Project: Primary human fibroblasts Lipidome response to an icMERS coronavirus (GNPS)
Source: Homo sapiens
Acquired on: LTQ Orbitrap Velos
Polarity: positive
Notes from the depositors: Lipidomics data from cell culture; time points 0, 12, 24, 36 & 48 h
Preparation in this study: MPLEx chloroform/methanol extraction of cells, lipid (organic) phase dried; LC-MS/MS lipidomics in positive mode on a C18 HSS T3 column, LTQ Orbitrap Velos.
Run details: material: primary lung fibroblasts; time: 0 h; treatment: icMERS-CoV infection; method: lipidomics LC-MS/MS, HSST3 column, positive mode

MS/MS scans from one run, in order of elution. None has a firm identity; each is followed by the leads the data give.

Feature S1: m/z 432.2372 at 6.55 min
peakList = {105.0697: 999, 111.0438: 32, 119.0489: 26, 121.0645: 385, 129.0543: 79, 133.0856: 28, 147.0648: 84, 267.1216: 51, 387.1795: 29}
Ion formula probably C24H34NO6+. Confidence 0.85.
Annotated peaks: m/z 105.0697 C8H9+; m/z 121.0645 C8H9O+; m/z 129.0543 C6H9O3+; m/z 147.0648 C6H11O4+; m/z 267.1216 C14H19O5+

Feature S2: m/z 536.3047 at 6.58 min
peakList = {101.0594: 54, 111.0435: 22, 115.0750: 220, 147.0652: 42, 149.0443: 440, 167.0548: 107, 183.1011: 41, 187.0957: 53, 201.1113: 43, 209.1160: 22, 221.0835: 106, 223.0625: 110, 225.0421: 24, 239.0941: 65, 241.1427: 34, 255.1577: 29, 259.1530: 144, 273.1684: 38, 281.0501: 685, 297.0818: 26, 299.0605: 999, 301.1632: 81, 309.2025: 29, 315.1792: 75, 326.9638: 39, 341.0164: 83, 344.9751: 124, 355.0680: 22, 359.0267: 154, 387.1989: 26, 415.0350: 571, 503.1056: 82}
Fragments with one fitting formula: 149.0443 C5H9O5+, 115.0750 C6H11O2+, 101.0594 C5H9O2+.

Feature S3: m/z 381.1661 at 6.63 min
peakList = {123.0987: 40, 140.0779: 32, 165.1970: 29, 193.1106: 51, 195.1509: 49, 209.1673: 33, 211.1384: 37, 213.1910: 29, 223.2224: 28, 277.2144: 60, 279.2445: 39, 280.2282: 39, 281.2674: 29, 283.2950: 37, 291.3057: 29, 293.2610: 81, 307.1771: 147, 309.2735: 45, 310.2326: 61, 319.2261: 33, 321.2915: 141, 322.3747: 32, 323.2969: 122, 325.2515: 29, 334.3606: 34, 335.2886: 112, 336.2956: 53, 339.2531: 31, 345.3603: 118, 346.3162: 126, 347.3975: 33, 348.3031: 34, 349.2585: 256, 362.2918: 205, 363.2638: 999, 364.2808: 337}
Ion formula probably C21H26NaO5+. Another ion of the same compound would help confirm this. Some main peaks are unassigned, so the spectrum may be mixed.

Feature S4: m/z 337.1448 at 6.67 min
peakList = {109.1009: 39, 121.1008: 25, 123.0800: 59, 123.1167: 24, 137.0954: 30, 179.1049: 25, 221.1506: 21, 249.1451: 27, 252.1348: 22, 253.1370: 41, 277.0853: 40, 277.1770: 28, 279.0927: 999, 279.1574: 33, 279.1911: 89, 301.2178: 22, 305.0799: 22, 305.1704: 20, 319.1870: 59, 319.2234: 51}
Ion formula probably C19H18FN4O+. Confidence 0.57.
Annotated peaks: m/z 123.0800 C8H11O+; m/z 279.0927 C17H12FN2O+

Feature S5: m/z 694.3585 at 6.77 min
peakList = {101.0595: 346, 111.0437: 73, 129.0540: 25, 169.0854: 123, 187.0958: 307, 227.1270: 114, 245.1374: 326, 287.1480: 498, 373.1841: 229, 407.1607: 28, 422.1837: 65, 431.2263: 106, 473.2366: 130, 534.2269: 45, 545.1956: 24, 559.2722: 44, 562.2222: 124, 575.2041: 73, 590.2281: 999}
Fragments with one fitting formula: 111.0437 C6H7O2+, 101.0595 C5H9O2+.

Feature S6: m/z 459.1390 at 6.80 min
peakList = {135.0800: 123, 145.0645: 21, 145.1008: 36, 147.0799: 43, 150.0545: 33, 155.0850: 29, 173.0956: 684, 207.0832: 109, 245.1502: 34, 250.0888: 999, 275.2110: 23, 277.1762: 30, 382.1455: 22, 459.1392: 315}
Candidate ion formulas, none certain: C23H27N2O4S2+ (90% of fragment height). The first would be C23H26N2O4S2 as [M+H]+. Assuming C23H27N2O4S2+: main product ions: 250.0888 C13H16NO2S+, 207.0832 C12H15OS+, 173.0956 C12H13O+, 147.0799 C10H11O+, 135.0800 C9H11O+.

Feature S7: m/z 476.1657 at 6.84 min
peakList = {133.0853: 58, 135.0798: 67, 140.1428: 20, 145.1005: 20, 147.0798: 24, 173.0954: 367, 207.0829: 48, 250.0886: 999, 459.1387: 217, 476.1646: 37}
Neutral losses: NH3 to 459.1387. Candidate ion formulas, none certain: C23H30N3O4S2+ (100% of fragment height); C25H27NNaO7+ (93% of fragment height); C17H31N3NaO9S+ (100% of fragment height). Assuming C23H30N3O4S2+: fragments: 459.1387 C23H27N2O4S2+, 250.0886 C13H16NO2S+, 207.0829 C12H15OS+, 173.0954 C12H13O+, 135.0798 C9H11O+.

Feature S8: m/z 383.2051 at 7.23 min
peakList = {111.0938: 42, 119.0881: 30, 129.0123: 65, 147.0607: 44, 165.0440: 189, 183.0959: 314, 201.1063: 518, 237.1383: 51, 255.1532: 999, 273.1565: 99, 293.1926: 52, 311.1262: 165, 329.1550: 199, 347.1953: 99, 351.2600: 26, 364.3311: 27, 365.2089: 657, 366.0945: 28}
Ion formula C20H31O7+; adduct and structure open. Another ion of the same compound would help confirm this. Some main peaks are unassigned, so the spectrum may be mixed.

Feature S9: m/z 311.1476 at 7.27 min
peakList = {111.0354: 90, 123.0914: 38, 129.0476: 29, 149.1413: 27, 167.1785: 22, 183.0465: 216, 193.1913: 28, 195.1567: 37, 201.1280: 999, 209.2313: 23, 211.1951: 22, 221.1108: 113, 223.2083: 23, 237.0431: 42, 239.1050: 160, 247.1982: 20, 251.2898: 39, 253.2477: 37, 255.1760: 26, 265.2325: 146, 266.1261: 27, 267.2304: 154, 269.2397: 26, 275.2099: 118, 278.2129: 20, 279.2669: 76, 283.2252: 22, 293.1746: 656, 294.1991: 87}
Ion formula probably C16H23O6+.

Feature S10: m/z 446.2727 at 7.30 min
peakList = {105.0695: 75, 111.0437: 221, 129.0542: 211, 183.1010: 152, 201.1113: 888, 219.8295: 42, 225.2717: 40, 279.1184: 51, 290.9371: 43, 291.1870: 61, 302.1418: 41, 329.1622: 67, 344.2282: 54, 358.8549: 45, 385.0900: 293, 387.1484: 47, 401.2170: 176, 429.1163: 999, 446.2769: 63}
Ion C22H40NO8+, likely [M+NH4]+ of C22H36O8; structure open. Confidence 0.78.
Structure candidates for C22H36O8 [M+NH4]+, most likely first: CC1(C)COC(=O)CCCCC(=O)OCC(C)(C)COC(=O)CCCCC(=O)OC1, p=9%; O=C1CCCCCCC(=O)OCCCCOC(=O)CCCCC(=O)OCCCCO1 (in silico), p=8%; not listed, p=83%
Annotated peaks: m/z 105.0695 C8H9+; m/z 111.0437 C6H7O2+; m/z 129.0542 C6H9O3+; m/z 183.1010 C10H15O3+; m/z 201.1113 C10H17O4+; m/z 401.2170 C20H33O8+; m/z 446.2769 C22H40NO8+ precursor

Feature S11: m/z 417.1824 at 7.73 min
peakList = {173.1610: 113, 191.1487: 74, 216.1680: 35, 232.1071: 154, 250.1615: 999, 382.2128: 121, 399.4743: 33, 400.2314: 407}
Ion C22H29N2O4S+, likely [M+NH4]+ of C22H25NO4S; structure open. This scan alone may not settle the call. Confidence 0.77.
Annotated peaks: m/z 250.1615 C15H24NS+

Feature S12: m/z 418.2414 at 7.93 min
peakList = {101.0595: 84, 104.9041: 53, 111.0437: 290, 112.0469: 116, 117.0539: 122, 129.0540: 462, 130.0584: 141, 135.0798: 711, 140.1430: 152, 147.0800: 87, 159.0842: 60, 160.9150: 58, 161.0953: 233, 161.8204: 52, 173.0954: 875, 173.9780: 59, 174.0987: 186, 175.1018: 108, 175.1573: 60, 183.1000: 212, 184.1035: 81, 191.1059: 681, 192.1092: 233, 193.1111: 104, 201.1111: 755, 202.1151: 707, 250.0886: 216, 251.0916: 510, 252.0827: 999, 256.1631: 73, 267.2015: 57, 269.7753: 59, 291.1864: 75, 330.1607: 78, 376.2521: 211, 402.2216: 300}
Ion formula probably C20H36NO8+. Confidence 0.59.
Annotated peaks: m/z 101.0595 C5H9O2+; m/z 111.0437 C6H7O2+; m/z 117.0539 C5H9O3+; m/z 129.0540 C6H9O3+; m/z 135.0798 C9H11O+; m/z 147.0800 C10H11O+; m/z 161.0953 C11H13O+; m/z 173.0954 C12H13O+; m/z 191.1059 C12H15O2+; m/z 201.1111 C10H17O4+

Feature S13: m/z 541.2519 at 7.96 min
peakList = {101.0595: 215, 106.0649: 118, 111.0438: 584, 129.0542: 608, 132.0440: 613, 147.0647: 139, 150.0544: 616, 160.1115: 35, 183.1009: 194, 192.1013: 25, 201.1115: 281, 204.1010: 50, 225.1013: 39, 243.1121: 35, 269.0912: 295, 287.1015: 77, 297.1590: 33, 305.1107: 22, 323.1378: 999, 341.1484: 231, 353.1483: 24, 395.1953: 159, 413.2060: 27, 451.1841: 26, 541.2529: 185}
Neutral losses: C6H10O4 to 395.1953. Fragments with one fitting formula: 129.0542 C6H9O3+, 111.0438 C6H7O2+, 106.0649 C7H8N+, 101.0595 C5H9O2+. Candidate ion formulas, none certain: C29H37N2O8+ (100% of fragment height).

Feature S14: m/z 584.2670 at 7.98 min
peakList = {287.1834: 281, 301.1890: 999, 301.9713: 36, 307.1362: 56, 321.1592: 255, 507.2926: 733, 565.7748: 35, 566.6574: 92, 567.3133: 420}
Ion formula probably C33H38N5O3S+.

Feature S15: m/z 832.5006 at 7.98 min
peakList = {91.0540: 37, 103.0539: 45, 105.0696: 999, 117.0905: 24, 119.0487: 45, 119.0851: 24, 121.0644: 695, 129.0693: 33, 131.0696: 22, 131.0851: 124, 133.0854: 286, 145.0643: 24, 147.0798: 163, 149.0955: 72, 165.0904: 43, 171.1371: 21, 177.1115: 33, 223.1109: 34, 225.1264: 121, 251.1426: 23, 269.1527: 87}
Ion C42H74NO15+, likely [M+NH4]+ of C42H70O15; structure open. Confidence 0.86.
Structure candidates for C42H70O15 [M+NH4]+, most likely first: OCCOCCOCCOCCOCCOCCOCCOCCOCCOCCOCCOCCOCCOCCOc1ccc(CCc2ccccc2)cc1 (in silico), p=13%; CC(c1ccccc1)c1ccc(OCCOCCOCCOCCOCCOCCOCCOCCOCCOCCOCCOCCOCCOCCO)cc1 (in silico), p=4%; not listed, p=83%
Annotated peaks: m/z 103.0539 C8H7+; m/z 105.0696 C8H9+; m/z 119.0487 C8H7O+; m/z 121.0644 C8H9O+; m/z 131.0851 C10H11+; m/z 133.0854 C6H13O3+; m/z 147.0798 C10H11O+; m/z 149.0955 C10H13O+; m/z 165.0904 C10H13O2+; m/z 225.1264 C16H17O+; m/z 269.1527 C18H21O2+

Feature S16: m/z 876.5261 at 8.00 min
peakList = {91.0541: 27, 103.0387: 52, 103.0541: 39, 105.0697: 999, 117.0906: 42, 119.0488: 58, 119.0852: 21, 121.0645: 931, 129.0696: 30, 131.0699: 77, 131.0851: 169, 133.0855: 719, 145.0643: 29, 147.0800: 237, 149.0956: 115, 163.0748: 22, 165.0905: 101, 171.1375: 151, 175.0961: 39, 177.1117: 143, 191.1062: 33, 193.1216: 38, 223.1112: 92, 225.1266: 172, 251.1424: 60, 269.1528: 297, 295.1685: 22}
Ion C44H78NO16+, likely [M+NH4]+ of C44H74O16; structure open. Confidence 0.70.
Structure candidates for C44H74O16 [M+NH4]+, most likely first: OCCOCCOCCOCCOCCOCCOCCOCCOCCOCCOCCOCCOCCOCCOCCOc1ccc(CCc2ccccc2)cc1 (in silico), p=6%; CC(c1ccccc1)c1ccc(OCCOCCOCCOCCOCCOCCOCCOCCOCCOCCOCCOCCOCCOCCOCCO)cc1 (in silico), p=4%; not listed, p=90%
Annotated peaks: m/z 103.0387 C4H7O3+; m/z 105.0697 C8H9+; m/z 117.0906 C6H13O2+; m/z 119.0488 C8H7O+; m/z 121.0645 C8H9O+; m/z 131.0699 C6H11O3+; m/z 131.0851 C10H11+; m/z 133.0855 C6H13O3+; m/z 147.0800 C10H11O+; m/z 149.0956 C10H13O+; m/z 165.0905 C10H13O2+; m/z 171.1375 C10H19O2+; m/z 177.1117 C8H17O4+; m/z 223.1112 C16H15O+; m/z 225.1266 C16H17O+; m/z 251.1424 C18H19O+; m/z 269.1528 C18H21O2+
